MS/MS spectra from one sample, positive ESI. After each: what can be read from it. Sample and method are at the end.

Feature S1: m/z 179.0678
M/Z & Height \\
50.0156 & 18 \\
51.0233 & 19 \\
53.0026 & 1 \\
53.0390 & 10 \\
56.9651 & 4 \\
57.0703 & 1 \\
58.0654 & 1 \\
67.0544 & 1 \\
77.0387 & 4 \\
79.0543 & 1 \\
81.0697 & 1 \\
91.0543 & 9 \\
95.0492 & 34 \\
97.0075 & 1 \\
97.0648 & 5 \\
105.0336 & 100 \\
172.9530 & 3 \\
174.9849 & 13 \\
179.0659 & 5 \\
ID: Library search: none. No confident formula. Small ions: 53.0390 C4H5+, 51.0233 C4H3+. Retention time: 5.2 min.

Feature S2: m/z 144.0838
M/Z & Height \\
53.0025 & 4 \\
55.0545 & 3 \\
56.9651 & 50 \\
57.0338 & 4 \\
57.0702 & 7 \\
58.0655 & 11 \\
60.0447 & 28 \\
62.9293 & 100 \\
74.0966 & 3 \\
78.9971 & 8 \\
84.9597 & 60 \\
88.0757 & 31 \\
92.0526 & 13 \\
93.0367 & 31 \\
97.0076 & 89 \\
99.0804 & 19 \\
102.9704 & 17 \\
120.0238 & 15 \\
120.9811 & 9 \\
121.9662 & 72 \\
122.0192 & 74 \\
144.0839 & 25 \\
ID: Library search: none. No confident formula. Small ions: 58.0655 C3H8N+, 57.0702 C4H9+. Retention time: 5.4 min.

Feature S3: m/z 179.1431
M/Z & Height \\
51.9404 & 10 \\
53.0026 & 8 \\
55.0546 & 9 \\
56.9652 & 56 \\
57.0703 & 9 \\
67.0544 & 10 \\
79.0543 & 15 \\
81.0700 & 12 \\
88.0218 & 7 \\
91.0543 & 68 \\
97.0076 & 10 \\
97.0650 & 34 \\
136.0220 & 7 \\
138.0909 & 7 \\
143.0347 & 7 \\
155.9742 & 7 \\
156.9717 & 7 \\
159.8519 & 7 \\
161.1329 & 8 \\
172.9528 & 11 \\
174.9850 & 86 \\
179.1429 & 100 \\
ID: Best ion formula, uncertain: C12H19O+. Retention time: 7.3 min.

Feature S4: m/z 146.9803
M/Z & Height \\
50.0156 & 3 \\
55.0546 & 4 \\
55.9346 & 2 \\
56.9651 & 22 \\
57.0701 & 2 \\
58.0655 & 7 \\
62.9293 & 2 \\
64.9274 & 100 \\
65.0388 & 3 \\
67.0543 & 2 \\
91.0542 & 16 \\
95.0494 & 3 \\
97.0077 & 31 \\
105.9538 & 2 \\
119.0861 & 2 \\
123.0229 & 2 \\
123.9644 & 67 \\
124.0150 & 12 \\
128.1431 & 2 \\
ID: Reads as inorganic or metal-containing ion. Estimated probability 0.80. Retention time: 5.8 min.

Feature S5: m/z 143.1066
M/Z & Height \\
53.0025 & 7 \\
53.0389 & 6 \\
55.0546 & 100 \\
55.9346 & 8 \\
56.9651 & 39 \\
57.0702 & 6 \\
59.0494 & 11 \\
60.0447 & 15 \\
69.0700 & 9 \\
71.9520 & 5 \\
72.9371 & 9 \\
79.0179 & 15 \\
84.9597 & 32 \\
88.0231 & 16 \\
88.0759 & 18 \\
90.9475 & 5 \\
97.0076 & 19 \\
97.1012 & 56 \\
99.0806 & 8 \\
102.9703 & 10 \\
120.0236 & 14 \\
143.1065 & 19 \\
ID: C8H15O2+; most likely C8H14O2 as [M+H]+. No structure assigned. Retention time: 6.4 min.

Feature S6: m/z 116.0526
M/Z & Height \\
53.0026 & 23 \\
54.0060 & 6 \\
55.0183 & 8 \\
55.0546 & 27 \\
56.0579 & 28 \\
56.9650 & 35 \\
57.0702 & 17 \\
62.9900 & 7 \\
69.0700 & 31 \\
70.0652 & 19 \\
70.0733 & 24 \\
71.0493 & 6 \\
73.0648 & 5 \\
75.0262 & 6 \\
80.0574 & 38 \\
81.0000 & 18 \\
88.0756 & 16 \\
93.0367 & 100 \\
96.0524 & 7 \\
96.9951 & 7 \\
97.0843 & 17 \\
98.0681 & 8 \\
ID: Best ion formula, uncertain: C5H10NS+. This spectrum alone may not be enough to confirm it. Retention time: 5.8 min.

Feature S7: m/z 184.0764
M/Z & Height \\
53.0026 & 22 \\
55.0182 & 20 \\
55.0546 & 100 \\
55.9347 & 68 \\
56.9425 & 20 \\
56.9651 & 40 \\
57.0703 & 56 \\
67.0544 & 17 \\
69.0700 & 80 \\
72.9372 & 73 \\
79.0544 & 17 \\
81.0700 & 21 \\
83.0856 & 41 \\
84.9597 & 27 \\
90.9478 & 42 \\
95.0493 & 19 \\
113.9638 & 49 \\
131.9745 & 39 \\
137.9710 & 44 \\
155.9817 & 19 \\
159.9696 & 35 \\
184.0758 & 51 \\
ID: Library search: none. No confident formula. Retention time: 5.4 min.

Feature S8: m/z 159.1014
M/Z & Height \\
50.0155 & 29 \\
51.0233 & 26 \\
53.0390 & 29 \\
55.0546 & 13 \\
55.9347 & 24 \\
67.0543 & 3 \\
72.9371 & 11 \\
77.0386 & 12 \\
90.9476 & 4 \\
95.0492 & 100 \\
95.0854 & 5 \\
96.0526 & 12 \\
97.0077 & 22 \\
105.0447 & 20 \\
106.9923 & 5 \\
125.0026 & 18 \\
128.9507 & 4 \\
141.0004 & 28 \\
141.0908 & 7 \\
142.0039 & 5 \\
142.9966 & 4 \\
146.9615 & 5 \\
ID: C8H15O3+; most likely C8H14O3 as [M+H]+. No structure assigned. Estimated probability 0.87. Retention time: 5.1 min.
Peak assignments: 50.0155 C4H2+• | 51.0233 C4H3+ (C4H12O3 lost) | 53.0390 C4H5+ (C4H10O3 lost) | 55.0546 C4H7+ (C4H8O3 lost) | 77.0386 C6H5+ (C2H10O3 lost) | 95.0492 C6H7O+ (C2H8O2 lost) | 95.0854 C7H11+ (CH2O2 + H2O lost) | 141.0908 C8H13O2+ (H2O lost)

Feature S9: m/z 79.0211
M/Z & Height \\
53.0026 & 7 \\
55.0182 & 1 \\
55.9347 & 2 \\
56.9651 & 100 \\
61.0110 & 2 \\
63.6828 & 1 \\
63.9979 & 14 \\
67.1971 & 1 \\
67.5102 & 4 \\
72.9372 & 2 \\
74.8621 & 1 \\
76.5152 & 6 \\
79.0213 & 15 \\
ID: The ion is C2H7OS+. Some main peaks are unassigned, so the spectrum may be mixed. Retention time: 7.1 min.

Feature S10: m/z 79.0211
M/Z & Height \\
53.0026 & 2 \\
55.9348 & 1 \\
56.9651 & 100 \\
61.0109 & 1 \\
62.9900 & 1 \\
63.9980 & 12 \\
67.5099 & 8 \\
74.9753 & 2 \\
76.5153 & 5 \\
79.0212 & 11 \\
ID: The ion is C2H7OS+. Some main peaks are unassigned, so the spectrum may be mixed. Retention time: 6.1 min.

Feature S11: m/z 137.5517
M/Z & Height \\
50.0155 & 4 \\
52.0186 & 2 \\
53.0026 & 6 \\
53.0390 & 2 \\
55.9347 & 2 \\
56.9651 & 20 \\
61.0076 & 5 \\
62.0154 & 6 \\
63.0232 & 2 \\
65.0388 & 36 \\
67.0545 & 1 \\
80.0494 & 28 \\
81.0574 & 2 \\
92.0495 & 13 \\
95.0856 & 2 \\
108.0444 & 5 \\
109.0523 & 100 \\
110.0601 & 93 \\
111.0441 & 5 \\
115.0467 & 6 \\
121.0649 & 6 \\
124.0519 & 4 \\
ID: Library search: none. No confident formula. Retention time: 6.9 min.

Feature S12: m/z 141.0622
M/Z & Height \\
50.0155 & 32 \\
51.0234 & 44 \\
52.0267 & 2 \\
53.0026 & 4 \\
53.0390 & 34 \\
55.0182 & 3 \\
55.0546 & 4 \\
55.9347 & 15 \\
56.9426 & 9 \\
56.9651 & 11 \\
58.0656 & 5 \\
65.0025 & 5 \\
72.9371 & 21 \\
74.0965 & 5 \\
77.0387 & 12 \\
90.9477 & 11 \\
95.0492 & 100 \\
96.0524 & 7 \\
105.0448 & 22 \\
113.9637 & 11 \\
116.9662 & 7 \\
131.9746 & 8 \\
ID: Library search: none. No confident formula. Retention time: 7.0 min.

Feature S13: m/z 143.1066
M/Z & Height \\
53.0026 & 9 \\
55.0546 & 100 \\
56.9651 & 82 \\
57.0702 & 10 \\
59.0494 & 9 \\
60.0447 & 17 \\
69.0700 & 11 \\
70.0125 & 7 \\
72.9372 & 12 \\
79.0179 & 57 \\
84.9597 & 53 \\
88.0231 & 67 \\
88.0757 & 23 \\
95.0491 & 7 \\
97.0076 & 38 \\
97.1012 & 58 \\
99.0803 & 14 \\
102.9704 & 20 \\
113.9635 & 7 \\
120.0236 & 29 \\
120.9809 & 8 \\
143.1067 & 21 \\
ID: C8H15O2+; most likely C8H14O2 as [M+H]+. No structure assigned. Some main peaks are unassigned, so the spectrum may be mixed. Retention time: 7.0 min.

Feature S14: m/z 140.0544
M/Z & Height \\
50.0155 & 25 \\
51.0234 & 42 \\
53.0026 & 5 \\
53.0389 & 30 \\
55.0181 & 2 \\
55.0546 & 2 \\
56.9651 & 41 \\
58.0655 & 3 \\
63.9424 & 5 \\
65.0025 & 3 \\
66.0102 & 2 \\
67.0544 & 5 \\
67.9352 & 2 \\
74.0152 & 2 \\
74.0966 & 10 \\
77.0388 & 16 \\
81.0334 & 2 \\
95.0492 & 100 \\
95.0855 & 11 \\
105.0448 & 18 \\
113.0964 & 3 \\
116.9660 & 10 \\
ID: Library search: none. No confident formula. Small ions: 77.0388 C6H5+, 67.0544 C5H7+, 53.0389 C4H5+, 51.0234 C4H3+. Retention time: 6.9 min.

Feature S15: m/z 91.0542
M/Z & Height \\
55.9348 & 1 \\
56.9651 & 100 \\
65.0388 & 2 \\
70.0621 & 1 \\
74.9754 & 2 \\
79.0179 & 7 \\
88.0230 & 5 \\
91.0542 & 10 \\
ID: Best ion formula, uncertain: C7H7+. Possibly formed in the source. Some main peaks are unassigned, so the spectrum may be mixed. Retention time: 7.2 min.

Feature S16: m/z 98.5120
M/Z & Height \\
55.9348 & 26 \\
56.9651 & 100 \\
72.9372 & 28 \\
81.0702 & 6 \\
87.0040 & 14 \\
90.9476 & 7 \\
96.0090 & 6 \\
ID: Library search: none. No confident formula. Retention time: 6.4 min.

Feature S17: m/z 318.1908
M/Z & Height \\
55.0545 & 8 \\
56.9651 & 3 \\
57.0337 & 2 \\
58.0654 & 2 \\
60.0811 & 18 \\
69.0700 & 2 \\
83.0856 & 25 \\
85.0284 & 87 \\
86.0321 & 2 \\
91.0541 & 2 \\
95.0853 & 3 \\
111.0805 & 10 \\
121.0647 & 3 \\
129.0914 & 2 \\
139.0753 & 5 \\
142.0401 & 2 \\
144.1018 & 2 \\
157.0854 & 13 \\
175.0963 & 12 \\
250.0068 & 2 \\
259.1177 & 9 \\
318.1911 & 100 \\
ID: Tentatively the lipid CAR 8:1;O2 (C15H27NO6, [M+H]+). Estimated probability 0.69. Retention time: 5.3 min.
Peak assignments: 55.0545 C4H7+ | 60.0811 C3H10N+ | 83.0856 C6H11+ | 85.0284 C4H5O2+ | 111.0805 C7H11O+ | 139.0753 C8H11O2+ (C7H17NO4 lost) | 157.0854 C8H13O3+ (C7H15NO3 lost) | 175.0963 C8H15O4+ (C7H13NO2 lost) | 259.1177 C12H19O6+ (C3H9N lost) | 318.1911 C15H28NO6+ precursor

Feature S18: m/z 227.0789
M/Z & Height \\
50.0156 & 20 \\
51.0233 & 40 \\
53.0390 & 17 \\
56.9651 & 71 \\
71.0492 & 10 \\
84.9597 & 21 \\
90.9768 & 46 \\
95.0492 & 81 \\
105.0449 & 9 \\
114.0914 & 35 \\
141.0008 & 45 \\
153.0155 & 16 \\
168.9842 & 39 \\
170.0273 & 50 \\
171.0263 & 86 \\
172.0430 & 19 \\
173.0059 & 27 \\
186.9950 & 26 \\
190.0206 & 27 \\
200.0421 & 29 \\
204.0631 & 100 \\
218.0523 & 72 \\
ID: Best ion formula, uncertain: C11H12N2NaO2+. This spectrum alone may not be enough to confirm it. Some main peaks are unassigned, so the spectrum may be mixed. Retention time: 6.7 min.

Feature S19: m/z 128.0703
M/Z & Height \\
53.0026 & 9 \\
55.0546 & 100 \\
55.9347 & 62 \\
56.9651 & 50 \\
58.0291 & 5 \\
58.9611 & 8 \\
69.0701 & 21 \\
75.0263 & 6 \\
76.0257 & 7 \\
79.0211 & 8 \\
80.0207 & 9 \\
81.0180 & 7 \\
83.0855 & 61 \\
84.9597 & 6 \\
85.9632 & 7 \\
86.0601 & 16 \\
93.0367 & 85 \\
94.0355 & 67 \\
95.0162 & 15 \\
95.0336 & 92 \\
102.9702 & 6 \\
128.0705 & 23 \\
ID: Best ion formula, uncertain: C6H10NO2+. This spectrum alone may not be enough to confirm it. Some main peaks are unassigned, so the spectrum may be mixed. Retention time: 6.7 min.

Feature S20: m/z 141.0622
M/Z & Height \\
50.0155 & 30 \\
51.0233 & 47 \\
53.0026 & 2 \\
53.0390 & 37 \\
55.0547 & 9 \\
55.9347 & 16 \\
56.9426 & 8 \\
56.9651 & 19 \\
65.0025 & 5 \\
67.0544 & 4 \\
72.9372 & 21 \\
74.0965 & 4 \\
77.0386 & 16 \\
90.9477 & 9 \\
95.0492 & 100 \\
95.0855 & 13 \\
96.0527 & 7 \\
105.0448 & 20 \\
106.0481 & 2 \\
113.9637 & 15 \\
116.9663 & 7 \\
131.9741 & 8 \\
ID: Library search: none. No confident formula. Small ions: 95.0855 C7H11+. Retention time: 6.4 min.

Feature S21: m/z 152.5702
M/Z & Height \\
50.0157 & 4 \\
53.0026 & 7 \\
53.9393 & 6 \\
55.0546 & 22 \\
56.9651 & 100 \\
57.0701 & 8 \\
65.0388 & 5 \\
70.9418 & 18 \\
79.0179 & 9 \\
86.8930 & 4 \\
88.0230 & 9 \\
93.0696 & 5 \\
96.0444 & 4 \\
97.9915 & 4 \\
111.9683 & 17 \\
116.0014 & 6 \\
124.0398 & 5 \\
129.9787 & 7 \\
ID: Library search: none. No confident formula. Retention time: 7.0 min.

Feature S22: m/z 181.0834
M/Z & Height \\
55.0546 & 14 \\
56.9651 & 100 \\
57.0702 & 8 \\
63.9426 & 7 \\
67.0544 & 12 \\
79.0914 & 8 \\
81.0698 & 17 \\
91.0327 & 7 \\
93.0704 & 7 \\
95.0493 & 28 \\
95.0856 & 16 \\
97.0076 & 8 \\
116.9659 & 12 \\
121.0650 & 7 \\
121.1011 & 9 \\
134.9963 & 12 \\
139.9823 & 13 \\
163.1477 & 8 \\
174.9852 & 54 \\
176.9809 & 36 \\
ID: The ion is C8H14NaO3+. Possibly formed in the source. Some main peaks are unassigned, so the spectrum may be mixed. Retention time: 6.9 min.

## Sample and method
Organism: Homo sapiens
Mass spectrometer: Q Exactive
Method: 10 uL injection
Material: plasma
Clinical group: first episode psychosis
Project: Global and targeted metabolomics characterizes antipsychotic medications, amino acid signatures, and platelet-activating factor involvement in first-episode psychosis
